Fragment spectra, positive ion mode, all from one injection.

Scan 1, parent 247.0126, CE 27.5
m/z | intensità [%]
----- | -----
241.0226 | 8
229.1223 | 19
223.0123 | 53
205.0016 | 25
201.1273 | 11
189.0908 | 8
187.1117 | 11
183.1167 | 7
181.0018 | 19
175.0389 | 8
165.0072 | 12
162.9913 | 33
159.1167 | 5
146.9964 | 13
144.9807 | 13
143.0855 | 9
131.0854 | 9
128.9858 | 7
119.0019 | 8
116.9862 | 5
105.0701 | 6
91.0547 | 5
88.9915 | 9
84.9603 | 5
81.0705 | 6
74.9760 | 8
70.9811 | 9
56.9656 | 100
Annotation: Probably not a sample metabolite as such: calcium adduct ion, CaC7H11O7+. Estimated probability 0.93.

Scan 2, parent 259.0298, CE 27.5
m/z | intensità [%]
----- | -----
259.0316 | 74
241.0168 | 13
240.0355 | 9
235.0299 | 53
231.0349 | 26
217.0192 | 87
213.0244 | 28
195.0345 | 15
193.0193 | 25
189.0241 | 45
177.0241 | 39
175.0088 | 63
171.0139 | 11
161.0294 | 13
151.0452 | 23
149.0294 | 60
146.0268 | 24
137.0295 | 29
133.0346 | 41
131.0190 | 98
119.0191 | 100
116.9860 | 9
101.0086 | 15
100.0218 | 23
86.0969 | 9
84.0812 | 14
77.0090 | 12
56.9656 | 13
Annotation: Mass differences fit CO to 231.0349, C2H2O to 217.0192, CH2O2 to 213.0244.

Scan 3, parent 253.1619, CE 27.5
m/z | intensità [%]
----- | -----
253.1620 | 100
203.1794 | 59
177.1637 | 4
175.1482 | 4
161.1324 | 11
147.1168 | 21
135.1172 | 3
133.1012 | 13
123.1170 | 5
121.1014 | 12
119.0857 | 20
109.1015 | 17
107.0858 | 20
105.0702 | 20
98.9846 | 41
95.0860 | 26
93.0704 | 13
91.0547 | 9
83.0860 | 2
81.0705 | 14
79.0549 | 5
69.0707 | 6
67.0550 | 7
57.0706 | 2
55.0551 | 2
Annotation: Tentative composition C15H25OS+. Estimated probability 0.58.
Peaks: m/z 55.0551 C4H7+; m/z 67.0550 C5H7+; m/z 69.0707 C5H9+; m/z 79.0549 C6H7+; m/z 81.0705 C6H9+; m/z 83.0860 C6H11+; m/z 91.0547 C7H7+; m/z 93.0704 C7H9+; m/z 95.0860 C7H11+; m/z 105.0702 C8H9+; m/z 107.0858 C8H11+; m/z 109.1015 C8H13+; m/z 119.0857 C9H11+; m/z 121.1014 C9H13+; m/z 123.1170 C9H15+; m/z 133.1012 C10H13+; m/z 135.1172 C10H15+; m/z 147.1168 C11H15+; m/z 161.1324 C12H17+ loss of C3H8OS; m/z 175.1482 C13H19+ loss of C2H6OS; m/z 177.1637 C13H21+ loss of C2H4OS; m/z 203.1794 C15H23+ loss of H2OS; m/z 253.1620 C15H25OS+ (precursor)

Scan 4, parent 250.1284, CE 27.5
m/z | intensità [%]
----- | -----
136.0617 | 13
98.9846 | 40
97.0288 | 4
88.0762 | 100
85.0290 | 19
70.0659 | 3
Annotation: C10H20NO6+; most likely C10H19NO6 as [M+H]+. No structure assigned. Estimated probability 0.86.
Peaks: m/z 85.0290 C4H5O2+; m/z 88.0762 C4H10NO+

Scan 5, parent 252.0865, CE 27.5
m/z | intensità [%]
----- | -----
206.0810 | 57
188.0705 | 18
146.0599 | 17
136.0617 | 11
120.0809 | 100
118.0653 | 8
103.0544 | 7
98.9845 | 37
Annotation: Likely n-carboxyacetyl-d-phenylalanine, O=C(O)CC(=O)NC(Cc1ccccc1)C(=O)O (C12H13NO5, [M+H]+). Likely class: Carboxylic acids and derivatives. Estimated probability 0.73.
Peaks: m/z 103.0544 C8H7+; m/z 118.0653 C8H8N+; m/z 120.0809 C8H10N+ phenylalanine immonium; m/z 146.0599 C9H8NO+; m/z 188.0705 C11H10NO2+ loss of CH2O2 + H2O; m/z 206.0810 C11H12NO3+ loss of CH2O2
Candidates for C12H13NO5 [M+H]+, with the chance of each: n-carboxyacetyl-d-phenylalanine, O=C(O)CC(=O)NC(Cc1ccccc1)C(=O)O, p=73%; other, p=27%

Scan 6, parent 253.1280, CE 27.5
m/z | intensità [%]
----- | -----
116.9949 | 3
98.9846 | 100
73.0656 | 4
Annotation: Tentative composition C10H21O7+. This spectrum alone may not be enough to confirm it. Much of the strong signal is not assigned to this ion.

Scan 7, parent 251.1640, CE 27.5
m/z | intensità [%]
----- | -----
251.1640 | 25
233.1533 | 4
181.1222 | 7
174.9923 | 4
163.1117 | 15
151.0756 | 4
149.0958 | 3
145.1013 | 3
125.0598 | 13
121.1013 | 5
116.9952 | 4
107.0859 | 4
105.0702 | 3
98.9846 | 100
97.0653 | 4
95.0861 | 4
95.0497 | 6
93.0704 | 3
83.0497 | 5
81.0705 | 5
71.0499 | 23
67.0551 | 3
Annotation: C15H23O3+; most likely C15H22O3 as [M+H]+. No structure assigned. Much of the strong signal is not assigned to this ion.

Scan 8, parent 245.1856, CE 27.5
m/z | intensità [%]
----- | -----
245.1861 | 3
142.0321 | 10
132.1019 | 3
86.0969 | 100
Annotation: [M+H]+ of C12H24N2O3; a weak lead is Leucylleucine, CC(C)CC(N)C(=O)NC(CC(C)C)C(=O)O or something close to it. Likely class: Carboxylic acids and derivatives. Estimated probability 0.54.
Peaks: m/z 86.0969 C5H12N+; m/z 245.1861 C12H25N2O3+ (precursor)
Candidates for C12H24N2O3 [M+H]+, with the chance of each: Leucylleucine, CC(C)CC(N)C(=O)NC(CC(C)C)C(=O)O, p=54%; H-Leu-Ile-OH, CCC(C)C(NC(=O)C(N)CC(C)C)C(=O)O, p=5%; H-Ile-Leu-OH, CCC(C)C(N)C(=O)NC(CC(C)C)C(=O)O, p=4%; Isoleucylisoleucine, CCC(C)C(N)C(=O)NC(C(=O)O)C(C)CC, p=3%; other, p=34%

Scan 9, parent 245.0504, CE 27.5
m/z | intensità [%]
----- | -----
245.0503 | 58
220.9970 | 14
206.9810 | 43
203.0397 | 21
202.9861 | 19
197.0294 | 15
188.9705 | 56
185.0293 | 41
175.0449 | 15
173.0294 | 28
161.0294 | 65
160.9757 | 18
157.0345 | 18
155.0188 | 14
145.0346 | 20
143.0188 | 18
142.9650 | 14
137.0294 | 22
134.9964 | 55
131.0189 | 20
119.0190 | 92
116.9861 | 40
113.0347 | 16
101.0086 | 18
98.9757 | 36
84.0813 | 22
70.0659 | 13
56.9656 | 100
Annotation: Mass differences fit C2H2O to 203.0397, C2H4O2 to 185.0293. By mass alone: 113.0347 C4H5N2O2+.

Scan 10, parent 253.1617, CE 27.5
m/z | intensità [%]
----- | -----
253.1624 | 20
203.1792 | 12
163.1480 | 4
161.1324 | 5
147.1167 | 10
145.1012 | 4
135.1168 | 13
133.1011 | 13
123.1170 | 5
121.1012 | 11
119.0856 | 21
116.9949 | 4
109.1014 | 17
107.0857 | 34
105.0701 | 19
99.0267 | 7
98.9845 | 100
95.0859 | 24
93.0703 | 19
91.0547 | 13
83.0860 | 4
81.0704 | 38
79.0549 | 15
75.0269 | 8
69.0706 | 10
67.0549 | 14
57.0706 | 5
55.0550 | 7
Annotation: Tentative composition C15H25OS+. Estimated probability 0.89.
Peaks: m/z 55.0550 C4H7+; m/z 57.0706 C4H9+; m/z 67.0549 C5H7+; m/z 69.0706 C5H9+; m/z 75.0269 C3H7S+; m/z 79.0549 C6H7+; m/z 81.0704 C6H9+; m/z 83.0860 C6H11+; m/z 91.0547 C7H7+; m/z 93.0703 C7H9+; m/z 95.0859 C7H11+; m/z 99.0267 C5H7S+; m/z 105.0701 C8H9+; m/z 107.0857 C8H11+; m/z 109.1014 C8H13+; m/z 119.0856 C9H11+; m/z 121.1012 C9H13+; m/z 123.1170 C9H15+; m/z 133.1011 C10H13+; m/z 135.1168 C10H15+; m/z 147.1167 C11H15+; m/z 161.1324 C12H17+ loss of C3H8OS; m/z 203.1792 C15H23+ loss of H2OS; m/z 253.1624 C15H25OS+ (precursor)
Candidates for C15H24OS [M+H]+, with the chance of each: CC(C)=CCCC(C)=CCC1C(C)=CCS1=O, p=26%; other, p=74%

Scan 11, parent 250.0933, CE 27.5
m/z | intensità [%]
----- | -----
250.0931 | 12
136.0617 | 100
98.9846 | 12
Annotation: C10H12N5O3+; most likely C10H11N5O3 as [M+H]+. No structure assigned. Estimated probability 0.70.
Peaks: m/z 136.0617 C5H6N5+; m/z 250.0931 C10H12N5O3+ (precursor)
Candidates for C10H11N5O3 [M+H]+, with the chance of each: Nc1ncnc2c1ncn2C1OC(CO)C2OC21, p=26%; 2-(6-aminopurin-9-yl)-5-methylideneoxolane-3,4-diol, C=C1OC(n2cnc3c(N)ncnc32)C(O)C1O, p=7%; 3-(6-aminopurin-9-yl)-2-oxabicyclo[3.1.0]hexane-5,6-diol, Nc1ncnc2c1ncn2C1CC2(O)C(O)C2O1, p=6%; other, p=61%

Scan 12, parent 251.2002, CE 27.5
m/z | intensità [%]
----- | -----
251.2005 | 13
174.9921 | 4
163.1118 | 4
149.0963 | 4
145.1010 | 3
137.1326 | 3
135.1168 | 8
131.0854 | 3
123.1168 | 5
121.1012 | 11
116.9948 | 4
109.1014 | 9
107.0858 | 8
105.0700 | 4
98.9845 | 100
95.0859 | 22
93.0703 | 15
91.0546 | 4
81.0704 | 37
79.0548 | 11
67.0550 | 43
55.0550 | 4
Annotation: Composition C16H27O2+; not identified further. Estimated probability 1.00.
Peaks: m/z 55.0550 C4H7+; m/z 67.0550 C5H7+; m/z 79.0548 C6H7+; m/z 81.0704 C6H9+; m/z 91.0546 C7H7+; m/z 93.0703 C7H9+; m/z 95.0859 C7H11+; m/z 107.0858 C8H11+; m/z 109.1014 C8H13+; m/z 121.1012 C9H13+; m/z 123.1168 C9H15+; m/z 135.1168 C10H15+; m/z 251.2005 C16H27O2+ (precursor)

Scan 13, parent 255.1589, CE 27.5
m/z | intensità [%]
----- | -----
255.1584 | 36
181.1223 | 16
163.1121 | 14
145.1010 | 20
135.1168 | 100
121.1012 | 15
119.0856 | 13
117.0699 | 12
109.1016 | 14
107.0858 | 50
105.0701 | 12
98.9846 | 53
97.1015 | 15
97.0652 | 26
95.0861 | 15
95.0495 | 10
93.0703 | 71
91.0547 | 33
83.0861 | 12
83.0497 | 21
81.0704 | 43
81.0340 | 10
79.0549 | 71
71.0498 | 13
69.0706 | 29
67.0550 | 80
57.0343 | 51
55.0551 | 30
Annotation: C14H23O4+; most likely C14H22O4 as [M+H]+. No structure assigned. Estimated probability 0.72.
Peaks: m/z 55.0551 C4H7+; m/z 57.0343 C3H5O+; m/z 67.0550 C5H7+; m/z 69.0706 C5H9+; m/z 71.0498 C4H7O+; m/z 79.0549 C6H7+; m/z 81.0340 C5H5O+; m/z 81.0704 C6H9+; m/z 83.0497 C5H7O+; m/z 83.0861 C6H11+; m/z 91.0547 C7H7+; m/z 93.0703 C7H9+; m/z 95.0495 C6H7O+; m/z 95.0861 C7H11+; m/z 97.0652 C6H9O+; m/z 97.1015 C7H13+; m/z 105.0701 C8H9+; m/z 107.0858 C8H11+; m/z 109.1016 C8H13+; m/z 117.0699 C9H9+; m/z 119.0856 C9H11+; m/z 121.1012 C9H13+; m/z 135.1168 C10H15+; m/z 145.1010 C11H13+; m/z 163.1121 C11H15O+ loss of C3H8O3; m/z 181.1223 C11H17O2+ loss of C3H6O2; m/z 255.1584 C14H23O4+ (precursor)

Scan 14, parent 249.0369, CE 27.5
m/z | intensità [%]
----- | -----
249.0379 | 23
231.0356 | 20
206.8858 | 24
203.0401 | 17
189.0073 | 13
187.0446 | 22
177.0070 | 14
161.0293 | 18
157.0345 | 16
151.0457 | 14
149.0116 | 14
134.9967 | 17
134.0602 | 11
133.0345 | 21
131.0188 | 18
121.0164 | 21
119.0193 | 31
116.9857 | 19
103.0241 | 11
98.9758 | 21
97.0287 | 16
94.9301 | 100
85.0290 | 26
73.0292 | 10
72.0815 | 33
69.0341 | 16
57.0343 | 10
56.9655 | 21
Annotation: By mass alone: 97.0287 C5H5O2+, 85.0290 C4H5O2+.

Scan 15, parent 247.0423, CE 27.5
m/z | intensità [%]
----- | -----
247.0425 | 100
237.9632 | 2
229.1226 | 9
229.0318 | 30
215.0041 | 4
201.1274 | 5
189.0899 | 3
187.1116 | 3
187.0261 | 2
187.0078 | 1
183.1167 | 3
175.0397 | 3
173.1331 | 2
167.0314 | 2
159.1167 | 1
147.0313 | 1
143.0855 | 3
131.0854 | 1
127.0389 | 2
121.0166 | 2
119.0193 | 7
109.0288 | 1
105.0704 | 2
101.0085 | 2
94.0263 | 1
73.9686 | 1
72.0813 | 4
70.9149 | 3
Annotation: Tentative composition C7H12NaO8+. This spectrum alone may not be enough to confirm it.

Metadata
Study organism: Oenanthe javanica
Instrument: Q Exactive
Project: Reference metabolome of Oenanthe javanica, several tissues, redundant spectra removed
